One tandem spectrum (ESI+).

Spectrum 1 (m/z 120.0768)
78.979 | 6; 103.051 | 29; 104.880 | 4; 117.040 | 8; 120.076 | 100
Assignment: Likely formula C3H9N3O2 ([M+H]+, ion C3H10N3O2+). Retention time: 0.7 min.
Peaks: 103.051 C3H7N2O2+ (NH3 lost); 120.076 precursor
Candidates for C3H9N3O2 [M+H]+, with the chance of each: 2-aminoethoxyurea, NCCONC(N)=O (in silico) 0.11; not listed 0.89

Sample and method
Sample origin: Homo sapiens
Mass spectrometer: maXis
Clinical group: healthy
Material: urine
Study: DrugMetabolism
Accession: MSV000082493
